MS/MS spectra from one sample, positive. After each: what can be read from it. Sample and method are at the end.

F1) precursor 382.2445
70.066(20%)(C4H8N+) 72.081(22%)(C4H10N+) 74.060(11%)(C3H8NO+) 84.081(28%)(C5H10N+) 86.097(41%)(C5H12N+) 110.071(100%)(C5H8N3+) 120.081(20%)(C8H10N+) 129.102(19%)(C6H13N2O+) 130.087(9%)(C6H12NO2+) 138.066(19%)(C6H8N3O+)
178.134(30%)(C10H16N3+) 223.155(75%)(C11H19N4O+) 251.152(38%) 382.245(8%)(precursor)
Call: [M+H]+ of C18H31N5O4; a weak lead is CCC(C)C(NC(=O)C(Cc1cnc[nH]1)NC(=O)C(N)CC(C)C)C(=O)O or something close to it. It comes off at 1.6 min.

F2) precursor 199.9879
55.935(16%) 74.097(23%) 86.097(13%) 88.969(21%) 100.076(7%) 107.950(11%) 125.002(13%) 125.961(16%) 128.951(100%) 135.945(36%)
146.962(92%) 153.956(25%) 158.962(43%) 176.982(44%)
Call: Likely inorganic or metal-containing ion. It comes off at 1.7 min.

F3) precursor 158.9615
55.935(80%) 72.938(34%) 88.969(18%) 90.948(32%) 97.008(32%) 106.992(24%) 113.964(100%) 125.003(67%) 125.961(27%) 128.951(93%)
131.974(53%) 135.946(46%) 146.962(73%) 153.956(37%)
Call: Likely inorganic or metal-containing ion. It comes off at 1.7 min.

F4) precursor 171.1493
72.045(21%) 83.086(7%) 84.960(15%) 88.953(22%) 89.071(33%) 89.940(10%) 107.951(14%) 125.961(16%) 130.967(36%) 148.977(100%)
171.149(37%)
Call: Best ion formula, uncertain: C9H19N2O+. Some main peaks are unassigned, so the spectrum may be mixed. It comes off at 1.7 min.

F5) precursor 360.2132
70.065(5%)(C4H8N+) 72.081(13%)(C4H10N+) 84.045(7%)(C4H6NO+) 84.081(8%)(C5H10N+) 86.097(100%)(C5H12N+) 118.086(4%)(C5H12NO2+) 129.103(5%)(C6H13N2O+) 196.145(5%)(C10H18N3O+) 197.129(4%)(C10H17N2O2+) 199.181(30%)(C11H23N2O+)
227.176(11%)(C12H23N2O2+) 247.129(5%)(C10H19N2O5+)
Call: C16H30N3O6+; most likely C16H29N3O6 as [M+H]+. No structure assigned. It comes off at 1.7 min.
Candidates for C16H29N3O6 [M+H]+, with the chance of each: Ile-Ile-Asp, CCC(C)C(N)C(=O)NC(C(=O)NC(CC(=O)O)C(=O)O)C(C)CC: 0.11; Ile-Leu-Asp, CCC(C)C(N)C(=O)NC(CC(C)C)C(=O)NC(CC(=O)O)C(=O)O: 0.09; Leu-Ile-Asp, CCC(C)C(NC(=O)C(N)CC(C)C)C(=O)NC(CC(=O)O)C(=O)O: 0.08; Leu-Leu-Asp, CC(C)CC(N)C(=O)NC(CC(C)C)C(=O)NC(CC(=O)O)C(=O)O: 0.06; not listed: 0.66

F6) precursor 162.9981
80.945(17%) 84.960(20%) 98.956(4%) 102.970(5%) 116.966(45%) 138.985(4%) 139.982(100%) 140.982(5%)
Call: Likely inorganic or metal-containing ion. It comes off at 1.7 min.

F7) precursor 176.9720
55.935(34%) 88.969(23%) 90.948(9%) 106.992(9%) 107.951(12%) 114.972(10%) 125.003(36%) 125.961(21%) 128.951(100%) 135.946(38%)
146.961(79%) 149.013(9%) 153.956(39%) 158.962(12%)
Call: Likely inorganic or metal-containing ion. It comes off at 1.7 min.

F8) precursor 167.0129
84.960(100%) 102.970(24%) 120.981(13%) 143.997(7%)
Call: Likely inorganic or metal-containing ion. It comes off at 1.8 min.

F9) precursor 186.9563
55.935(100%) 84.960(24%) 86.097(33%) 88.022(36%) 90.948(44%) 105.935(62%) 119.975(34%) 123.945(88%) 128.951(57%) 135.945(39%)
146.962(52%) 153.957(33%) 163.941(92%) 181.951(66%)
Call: Likely inorganic or metal-containing ion. It comes off at 1.8 min.

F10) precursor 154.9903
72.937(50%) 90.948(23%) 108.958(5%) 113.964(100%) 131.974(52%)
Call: Likely inorganic or metal-containing ion. It comes off at 1.8 min.

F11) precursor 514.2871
70.065(96%)(C4H8N+) 72.081(100%)(C4H10N+) 136.076(14%)(C8H10NO+) 171.149(10%) 185.093(9%) 197.128(7%) 199.109(8%) 201.163(6%) 217.119(37%) 269.016(7%)
334.186(6%)(C15H28NO7+) 407.210(7%) 484.821(7%) 514.289(8%)(precursor)
Call: [M+H]+ of C22H43NO12; best candidate, uncertain: O=C(O)CCOCCOCCOCCOCCNCCOCCOCCOCCOCCC(=O)O. It comes off at 1.9 min.
Candidates for C22H43NO12 [M+H]+, with the chance of each: O=C(O)CCOCCOCCOCCOCCNCCOCCOCCOCCOCCC(=O)O: 0.59; not listed: 0.41

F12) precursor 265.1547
55.055(6%)(C4H7+) 72.081(100%)(C4H10N+) 120.081(10%)(C8H10N+) 166.087(15%)(C9H12NO2+ (loss of C5H9NO))
Call: Likely Valylphenylalanine, CC(C)C(N)C(=O)NC(Cc1ccccc1)C(=O)O or a close isomer (C14H20N2O3, [M+H]+). It comes off at 1.9 min.
Candidates for C14H20N2O3 [M+H]+, with the chance of each: Valylphenylalanine, CC(C)C(N)C(=O)NC(Cc1ccccc1)C(=O)O: 0.77; not listed: 0.23

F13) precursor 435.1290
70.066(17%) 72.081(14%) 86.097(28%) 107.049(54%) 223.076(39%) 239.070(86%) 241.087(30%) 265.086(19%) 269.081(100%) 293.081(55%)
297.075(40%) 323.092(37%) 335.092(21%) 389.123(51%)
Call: Tentative formulas, best first: C22H19N4O6+ (98% of fragment height). Mass differences fit CH2O2 to 389.123. By mass alone: 107.049 C7H7O+, 86.097 C5H12N+, 72.081 C4H10N+, 70.066 C4H8N+. Often a marker: 86.097 (leucine or isoleucine immonium), 70.066 (proline immonium); isomers are possible. It comes off at 1.9 min.

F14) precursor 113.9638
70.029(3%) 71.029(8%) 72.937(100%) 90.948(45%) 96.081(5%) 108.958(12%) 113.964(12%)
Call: Reads as iron adduct ion (FeC2H4NO+). It comes off at 1.9 min.

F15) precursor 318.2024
70.066(9%)(C4H8N+) 72.081(27%)(C4H10N+) 84.081(7%)(C5H10N+) 86.097(26%)(C5H12N+) 87.055(13%)(C3H7N2O+) 114.092(8%)(C6H12NO+) 120.081(6%)(C8H10N+) 129.102(6%)(C6H13N2O+) 132.102(7%)(C6H14NO2+) 159.113(100%)(C7H15N2O2+)
173.129(26%)(C8H17N2O2+) 187.108(22%)(C8H15N2O3+) 277.130(13%) 302.126(6%)
Call: [M+H]+ of C14H27N3O5; a weak lead is Ser-Val-Leu, CC(C)CC(NC(=O)C(NC(=O)C(N)CO)C(C)C)C(=O)O or something close to it. It comes off at 1.9 min.
Candidates for C14H27N3O5 [M+H]+, with the chance of each: Ser-Val-Ile, CCC(C)C(NC(=O)C(NC(=O)C(N)CO)C(C)C)C(=O)O: 0.20; Ser-Val-Leu, CC(C)CC(NC(=O)C(NC(=O)C(N)CO)C(C)C)C(=O)O: 0.15; Ser-Leu-Val, CC(C)CC(NC(=O)C(N)CO)C(=O)NC(C(=O)O)C(C)C: 0.07; not listed: 0.58
